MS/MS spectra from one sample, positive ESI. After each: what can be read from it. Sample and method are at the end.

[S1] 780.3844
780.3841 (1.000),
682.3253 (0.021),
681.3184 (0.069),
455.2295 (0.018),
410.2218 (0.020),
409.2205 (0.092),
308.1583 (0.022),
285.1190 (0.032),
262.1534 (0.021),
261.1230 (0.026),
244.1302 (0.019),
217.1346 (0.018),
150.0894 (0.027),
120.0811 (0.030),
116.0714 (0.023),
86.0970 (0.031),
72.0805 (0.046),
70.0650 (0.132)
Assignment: Small ions: 86.0970 C5H12N+, 72.0805 C4H10N+, 70.0650 C4H8N+. Commonly read as 86.0970 (leucine or isoleucine immonium), 70.0650 (proline immonium), though other structures fit. RT = 552 s

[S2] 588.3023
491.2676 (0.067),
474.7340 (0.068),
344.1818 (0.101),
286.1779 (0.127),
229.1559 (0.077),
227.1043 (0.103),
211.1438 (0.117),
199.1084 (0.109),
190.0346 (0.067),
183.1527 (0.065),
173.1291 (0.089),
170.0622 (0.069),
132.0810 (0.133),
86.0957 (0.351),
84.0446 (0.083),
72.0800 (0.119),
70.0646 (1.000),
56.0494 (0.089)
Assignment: Tentative composition C29H42N5O8+. This spectrum alone may not be enough to confirm it. RT = 553 s.
Structure candidates for C29H41N5O8 [M+H]+, most likely first: CC(C)C(NC(=O)C1CCCN1)C(=O)NC(CCC(=O)O)C(=O)N1CCCC1C(=O)NC(Cc1ccccc1)C(=O)O: 27%; other: 73%

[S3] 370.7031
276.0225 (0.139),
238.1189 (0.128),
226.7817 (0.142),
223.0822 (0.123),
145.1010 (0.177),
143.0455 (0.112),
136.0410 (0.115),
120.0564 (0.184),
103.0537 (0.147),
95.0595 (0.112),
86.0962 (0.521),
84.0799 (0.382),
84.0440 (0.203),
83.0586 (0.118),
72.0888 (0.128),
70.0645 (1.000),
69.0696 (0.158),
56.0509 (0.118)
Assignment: Small ions: 145.1010 C11H13+, 86.0962 C5H12N+, 84.0440 C4H6NO+. Commonly read as 86.0962 (leucine or isoleucine immonium), 84.0440 (glutamate or glutamine fragment), though other structures fit. RT = 553 s

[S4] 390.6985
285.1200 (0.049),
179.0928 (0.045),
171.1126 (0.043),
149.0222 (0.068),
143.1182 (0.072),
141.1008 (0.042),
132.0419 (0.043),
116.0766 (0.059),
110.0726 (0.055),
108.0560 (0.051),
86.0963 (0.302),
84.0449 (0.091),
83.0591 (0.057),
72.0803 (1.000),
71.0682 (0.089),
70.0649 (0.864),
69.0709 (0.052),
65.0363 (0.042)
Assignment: Small ions: 86.0963 C5H12N+, 72.0803 C4H10N+, 70.0649 C4H8N+. Commonly read as 86.0963 (leucine or isoleucine immonium), 70.0649 (proline immonium), though other structures fit. RT = 554 s

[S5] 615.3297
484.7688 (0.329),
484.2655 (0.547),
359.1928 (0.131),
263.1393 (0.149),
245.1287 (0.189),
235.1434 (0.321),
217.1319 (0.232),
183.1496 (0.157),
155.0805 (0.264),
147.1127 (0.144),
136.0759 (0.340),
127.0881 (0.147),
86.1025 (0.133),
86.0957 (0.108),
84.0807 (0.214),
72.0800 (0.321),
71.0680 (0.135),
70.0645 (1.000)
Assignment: Small ions: 147.1127 C6H15N2O2+, 136.0759 C8H10NO+, 84.0807 C5H10N+. Commonly read as 136.0759 (tyrosine immonium), 84.0807 (lysine or pipecolate immonium), though other structures fit. RT = 554 s

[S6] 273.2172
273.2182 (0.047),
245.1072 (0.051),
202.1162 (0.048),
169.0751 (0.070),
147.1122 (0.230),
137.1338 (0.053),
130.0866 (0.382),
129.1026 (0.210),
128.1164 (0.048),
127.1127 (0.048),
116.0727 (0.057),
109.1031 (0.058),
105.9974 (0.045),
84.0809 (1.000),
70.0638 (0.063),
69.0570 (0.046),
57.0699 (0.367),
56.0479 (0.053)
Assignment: Likely Lys-C8:0, CCCCCCCC(=O)NC(CCCCN)C(=O)O or a close isomer (C14H28N2O3, [M+H]+). Likely class: Carboxylic acids and derivatives. RT = 555 s.
Structure candidates for C14H28N2O3 [M+H]+, most likely first: N(6)-(Octanoyl)lysine, CCCCCCCC(=O)NCCCCC(N)C(=O)O: 30%; Lys-C8:0, CCCCCCCC(=O)NC(CCCCN)C(=O)O: 17%; CC(C)CCCCC(=O)NC(CCCCN)C(=O)O (in silico): 4%; other: 49%

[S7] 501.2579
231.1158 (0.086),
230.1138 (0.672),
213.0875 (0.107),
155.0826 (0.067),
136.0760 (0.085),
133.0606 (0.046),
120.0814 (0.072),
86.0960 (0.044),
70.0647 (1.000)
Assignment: Small ions: 136.0760 C8H10NO+, 120.0814 C8H10N+, 70.0647 C4H8N+. Commonly read as 70.0647 (proline immonium), though other structures fit. RT = 555 s

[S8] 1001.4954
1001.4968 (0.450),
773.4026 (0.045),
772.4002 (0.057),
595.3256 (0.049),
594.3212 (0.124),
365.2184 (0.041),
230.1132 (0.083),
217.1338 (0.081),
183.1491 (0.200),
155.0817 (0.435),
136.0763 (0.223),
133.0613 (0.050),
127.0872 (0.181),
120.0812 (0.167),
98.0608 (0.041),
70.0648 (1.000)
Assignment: Small ions: 155.0817 C7H11N2O2+, 136.0763 C8H10NO+, 70.0648 C4H8N+. Commonly read as 136.0763 (tyrosine immonium), 70.0648 (proline immonium), though other structures fit. RT = 555 s

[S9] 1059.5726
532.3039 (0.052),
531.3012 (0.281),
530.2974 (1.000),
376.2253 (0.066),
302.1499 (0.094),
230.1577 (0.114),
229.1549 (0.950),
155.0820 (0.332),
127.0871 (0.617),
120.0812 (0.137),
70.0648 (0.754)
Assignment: Small ions: 155.0820 C7H11N2O2+, 127.0871 C6H11N2O+, 70.0648 C4H8N+. Commonly read as 70.0648 (proline immonium), though other structures fit. RT = 557 s

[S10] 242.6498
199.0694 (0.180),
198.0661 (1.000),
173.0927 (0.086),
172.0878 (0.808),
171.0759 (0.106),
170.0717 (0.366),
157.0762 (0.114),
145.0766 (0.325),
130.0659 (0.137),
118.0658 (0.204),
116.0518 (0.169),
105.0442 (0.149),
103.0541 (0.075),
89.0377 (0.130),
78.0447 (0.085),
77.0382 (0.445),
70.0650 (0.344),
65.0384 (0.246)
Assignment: Unassigned. RT = 558 s

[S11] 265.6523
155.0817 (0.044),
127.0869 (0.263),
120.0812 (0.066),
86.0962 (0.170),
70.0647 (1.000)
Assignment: No annotation. RT = 559 s

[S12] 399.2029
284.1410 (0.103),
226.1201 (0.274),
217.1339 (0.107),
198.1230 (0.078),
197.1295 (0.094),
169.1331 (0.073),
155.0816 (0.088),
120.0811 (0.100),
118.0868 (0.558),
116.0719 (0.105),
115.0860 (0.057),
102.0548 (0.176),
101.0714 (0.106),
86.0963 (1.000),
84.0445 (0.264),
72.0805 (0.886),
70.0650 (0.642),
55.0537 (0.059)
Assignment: Likely formula C21H26N4O4 ([M+H]+, ion C21H27N4O4+). This scan alone may not settle the call. RT = 560 s

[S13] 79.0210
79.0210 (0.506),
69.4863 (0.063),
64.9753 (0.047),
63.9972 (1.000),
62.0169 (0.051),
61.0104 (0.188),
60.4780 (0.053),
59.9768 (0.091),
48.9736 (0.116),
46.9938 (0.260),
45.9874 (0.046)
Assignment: Mass differences fit H2O to 61.0104, CH4O to 46.9938. [M+H]+ of C2H6OS, probably Dimethyl sulfoxide, C[S+](C)[O-]. RT = 560 s.
Structure candidates for C2H6OS [M+H]+, most likely first: Dimethyl sulfoxide, C[S+](C)[O-]: 77%; other: 23%

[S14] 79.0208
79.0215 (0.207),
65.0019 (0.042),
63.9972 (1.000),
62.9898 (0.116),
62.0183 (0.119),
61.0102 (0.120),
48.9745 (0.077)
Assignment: Mass differences fit H2O to 61.0102. [M+H]+ of C2H6OS, probably Dimethyl sulfoxide, C[S+](C)[O-]. RT = 560 s.
Structure candidates for C2H6OS [M+H]+, most likely first: Dimethyl sulfoxide, C[S+](C)[O-]: 78%; other: 22%

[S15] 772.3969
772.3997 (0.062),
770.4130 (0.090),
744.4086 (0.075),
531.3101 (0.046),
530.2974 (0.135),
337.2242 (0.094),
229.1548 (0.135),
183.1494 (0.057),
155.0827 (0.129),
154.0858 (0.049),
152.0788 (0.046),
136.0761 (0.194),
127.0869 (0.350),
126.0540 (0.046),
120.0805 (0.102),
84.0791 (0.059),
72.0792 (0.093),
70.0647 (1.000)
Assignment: Small ions: 136.0761 C8H10NO+, 127.0869 C6H11N2O+, 70.0647 C4H8N+. Commonly read as 136.0761 (tyrosine immonium), 70.0647 (proline immonium), though other structures fit. RT = 561 s

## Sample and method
Species: Pseudomonas aeruginosa
Instrument: timsTOF Pro
Sample metadata: medium: LB medium; strain: isolate MHH17704; extract: methanol; method: reversed-phase C18 LC-MS, ESI positive, timsTOF Pro; time: grown to OD600 about 2; material: bacterial cell pellet
Data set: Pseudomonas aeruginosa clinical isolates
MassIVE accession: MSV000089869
